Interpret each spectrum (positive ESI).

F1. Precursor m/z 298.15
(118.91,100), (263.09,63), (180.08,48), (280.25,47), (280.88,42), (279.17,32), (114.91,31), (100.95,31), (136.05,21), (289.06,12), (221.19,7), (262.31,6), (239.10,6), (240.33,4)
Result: Tentative composition C11H24NO8+. The call may need more than this one scan. Retention 1618 s. Collision energy 35.

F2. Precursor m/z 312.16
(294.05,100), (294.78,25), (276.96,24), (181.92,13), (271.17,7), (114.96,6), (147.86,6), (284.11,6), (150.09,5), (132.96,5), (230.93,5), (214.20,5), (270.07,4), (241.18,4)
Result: Tentative composition C12H26NO8+. The call may need more than this one scan. Retention 1620 s. Collision energy 35.

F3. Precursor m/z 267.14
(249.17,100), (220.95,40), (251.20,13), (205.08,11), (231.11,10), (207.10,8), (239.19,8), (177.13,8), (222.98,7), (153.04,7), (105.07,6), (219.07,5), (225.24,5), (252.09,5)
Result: Tentative composition C11H23O7+. The call may need more than this one scan. Retention 1633 s. Collision energy 35.

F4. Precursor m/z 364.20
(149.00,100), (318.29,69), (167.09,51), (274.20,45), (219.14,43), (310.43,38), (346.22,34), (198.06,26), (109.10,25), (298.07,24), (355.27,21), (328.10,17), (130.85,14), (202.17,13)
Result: Tentative composition C16H30NO8+. Another ion of the same compound would help confirm this. Retention 1641 s. Collision energy 35.

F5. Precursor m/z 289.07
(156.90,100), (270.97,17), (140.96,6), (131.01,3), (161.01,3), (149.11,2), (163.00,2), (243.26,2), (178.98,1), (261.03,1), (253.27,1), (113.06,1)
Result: Tentative composition C15H13O6+. The call may need more than this one scan. Retention 1647 s. Collision energy 35.

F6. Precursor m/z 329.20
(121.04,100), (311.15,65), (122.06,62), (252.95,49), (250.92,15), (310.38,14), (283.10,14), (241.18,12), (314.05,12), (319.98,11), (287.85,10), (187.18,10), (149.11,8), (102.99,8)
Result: Tentative composition C23H25N2+. The call may need more than this one scan. Retention 1654 s. Collision energy 35.

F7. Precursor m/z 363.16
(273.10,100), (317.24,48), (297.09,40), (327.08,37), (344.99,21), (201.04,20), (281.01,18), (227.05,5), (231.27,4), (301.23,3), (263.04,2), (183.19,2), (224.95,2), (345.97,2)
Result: Tentative composition C16H27O9+. The call may need more than this one scan. Retention 1670 s. Collision energy 35.

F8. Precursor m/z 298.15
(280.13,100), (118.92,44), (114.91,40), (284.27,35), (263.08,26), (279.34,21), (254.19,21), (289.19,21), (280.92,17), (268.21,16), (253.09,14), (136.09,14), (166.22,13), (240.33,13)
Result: Tentative composition C11H24NO8+. The call may need more than this one scan. Retention 1670 s. Collision energy 35.

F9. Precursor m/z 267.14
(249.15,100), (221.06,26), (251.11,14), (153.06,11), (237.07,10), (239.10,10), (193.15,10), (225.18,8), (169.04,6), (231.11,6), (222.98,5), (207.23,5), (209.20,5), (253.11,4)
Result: Tentative composition C11H23O7+. The call may need more than this one scan. Retention 1692 s. Collision energy 35.

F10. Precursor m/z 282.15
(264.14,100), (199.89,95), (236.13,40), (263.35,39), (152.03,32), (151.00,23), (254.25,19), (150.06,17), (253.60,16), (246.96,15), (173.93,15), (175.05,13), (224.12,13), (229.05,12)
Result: Tentative composition C11H24NO7+. The call may need more than this one scan. Retention 1719 s. Collision energy 35.

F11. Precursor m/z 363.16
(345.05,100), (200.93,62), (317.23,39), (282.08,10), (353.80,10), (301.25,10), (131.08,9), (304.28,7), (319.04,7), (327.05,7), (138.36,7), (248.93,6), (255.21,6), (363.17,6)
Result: Tentative composition C16H27O9+. The call may need more than this one scan. Retention 1771 s. Collision energy 35.

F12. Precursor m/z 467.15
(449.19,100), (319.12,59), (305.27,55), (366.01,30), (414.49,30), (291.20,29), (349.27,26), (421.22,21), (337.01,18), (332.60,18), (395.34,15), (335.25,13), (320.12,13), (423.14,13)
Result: Tentative composition C20H28NaO11+. The call may need more than this one scan. Retention 1792 s. Collision energy 35.

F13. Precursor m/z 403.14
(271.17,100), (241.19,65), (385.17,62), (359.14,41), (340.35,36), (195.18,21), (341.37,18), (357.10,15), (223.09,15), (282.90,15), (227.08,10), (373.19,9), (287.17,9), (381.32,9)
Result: Ion formula C16H28KO9+; adduct and structure open. Another ion of the same compound would help confirm this. Retention 1867 s. Collision energy 35.

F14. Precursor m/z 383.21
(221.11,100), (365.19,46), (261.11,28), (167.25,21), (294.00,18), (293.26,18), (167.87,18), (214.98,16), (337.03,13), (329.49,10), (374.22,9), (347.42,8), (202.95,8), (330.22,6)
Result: Tentative composition C16H32NO9+. What was isolated is the M+1 isotope of that ion. Retention 1871 s. Collision energy 35.

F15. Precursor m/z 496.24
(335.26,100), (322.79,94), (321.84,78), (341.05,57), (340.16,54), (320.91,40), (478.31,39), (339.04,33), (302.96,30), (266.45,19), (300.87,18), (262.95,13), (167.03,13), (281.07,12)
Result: Tentative composition C21H38NO12+. The call may need more than this one scan. Retention 1884 s. Collision energy 35.

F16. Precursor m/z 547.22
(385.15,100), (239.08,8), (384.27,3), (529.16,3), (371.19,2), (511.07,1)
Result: Tentative composition C23H35N2O13+. Another ion of the same compound would help confirm this. Retention 1889 s. Collision energy 35.

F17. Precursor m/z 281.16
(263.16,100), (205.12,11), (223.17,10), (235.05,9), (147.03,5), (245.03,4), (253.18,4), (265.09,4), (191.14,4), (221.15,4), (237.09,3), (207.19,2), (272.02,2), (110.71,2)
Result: Tentative composition C12H25O7+. The call may need more than this one scan. Retention 1891 s. Collision energy 35.

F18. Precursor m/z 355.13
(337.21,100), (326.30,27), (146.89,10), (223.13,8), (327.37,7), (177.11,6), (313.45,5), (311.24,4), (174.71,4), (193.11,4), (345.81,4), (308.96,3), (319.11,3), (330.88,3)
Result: Tentative composition C19H19N2O5+. The call may need more than this one scan. Retention 1912 s. Collision energy 35.

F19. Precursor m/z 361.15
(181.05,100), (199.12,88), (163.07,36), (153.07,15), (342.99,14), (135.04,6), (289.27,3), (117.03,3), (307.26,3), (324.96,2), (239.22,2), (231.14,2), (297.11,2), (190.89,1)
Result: Tentative composition C16H25O9+. The call may need more than this one scan. Retention 1913 s. Collision energy 35.

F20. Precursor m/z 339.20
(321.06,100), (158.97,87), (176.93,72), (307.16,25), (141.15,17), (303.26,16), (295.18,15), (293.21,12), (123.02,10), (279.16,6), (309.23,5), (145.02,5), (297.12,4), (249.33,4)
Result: Tentative composition C15H31O8+. The call may need more than this one scan. Retention 1932 s. Collision energy 35.

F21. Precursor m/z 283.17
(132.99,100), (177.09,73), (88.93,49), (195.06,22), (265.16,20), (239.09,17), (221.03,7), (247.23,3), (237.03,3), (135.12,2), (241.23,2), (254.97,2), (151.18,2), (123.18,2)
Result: Tentative composition C12H27O7+. The call may need more than this one scan. Retention 1948 s. Collision energy 35.

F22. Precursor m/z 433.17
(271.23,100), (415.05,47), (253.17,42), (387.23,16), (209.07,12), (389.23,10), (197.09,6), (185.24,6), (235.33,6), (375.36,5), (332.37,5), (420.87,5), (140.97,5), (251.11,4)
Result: Tentative composition C19H29O11+. Another ion of the same compound would help confirm this. Retention 1984 s. Collision energy 35.

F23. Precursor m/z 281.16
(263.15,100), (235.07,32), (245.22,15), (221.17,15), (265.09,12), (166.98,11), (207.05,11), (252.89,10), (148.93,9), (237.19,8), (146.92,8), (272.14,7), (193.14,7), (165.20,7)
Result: Tentative composition C12H25O7+. The call may need more than this one scan. Retention 2006 s. Collision energy 35.

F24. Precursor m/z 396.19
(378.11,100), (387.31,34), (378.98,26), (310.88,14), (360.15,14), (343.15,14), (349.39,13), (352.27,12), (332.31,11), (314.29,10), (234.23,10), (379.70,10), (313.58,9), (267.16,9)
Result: Tentative composition C16H30NO10+. The call may need more than this one scan. Retention 2020 s. Collision energy 35.

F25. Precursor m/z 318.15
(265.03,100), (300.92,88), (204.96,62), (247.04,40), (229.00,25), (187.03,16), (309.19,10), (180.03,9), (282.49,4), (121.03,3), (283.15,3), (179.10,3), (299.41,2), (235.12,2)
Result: Tentative composition C14H24NO7+. The call may need more than this one scan. Retention 2041 s. Collision energy 35.

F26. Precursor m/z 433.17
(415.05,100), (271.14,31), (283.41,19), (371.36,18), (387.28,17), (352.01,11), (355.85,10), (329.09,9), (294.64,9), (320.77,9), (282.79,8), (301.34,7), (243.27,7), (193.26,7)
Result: Tentative composition C19H29O11+. Another ion of the same compound would help confirm this. Retention 2047 s. Collision energy 35.

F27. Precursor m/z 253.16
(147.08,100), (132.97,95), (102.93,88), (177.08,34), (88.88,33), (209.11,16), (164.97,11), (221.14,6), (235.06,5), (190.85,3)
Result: Tentative composition C11H25O6+. The call may need more than this one scan. Retention 2085 s. Collision energy 35.

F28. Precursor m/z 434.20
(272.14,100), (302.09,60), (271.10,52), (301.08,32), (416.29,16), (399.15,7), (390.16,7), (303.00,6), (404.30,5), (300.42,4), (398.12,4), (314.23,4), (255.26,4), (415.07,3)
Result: Tentative composition C19H32NO10+. The call may need more than this one scan. Retention 2163 s. Collision energy 35.

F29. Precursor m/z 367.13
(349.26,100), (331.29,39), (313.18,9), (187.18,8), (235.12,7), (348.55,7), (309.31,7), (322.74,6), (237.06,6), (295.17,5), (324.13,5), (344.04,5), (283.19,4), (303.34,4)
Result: Tentative composition C18H24O6P+. The call may need more than this one scan. Retention 2165 s. Collision energy 35.

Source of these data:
Listed for the study as a whole: Petroselinum crispum, blank sample
MS platform: LTQ-FT (Thermo Fisher Scientific)
Run details: cultivar: Paramount; organism: Petroselinum crispum; tissue: shoot
Study: LC-MS analysis of parsley
Accession: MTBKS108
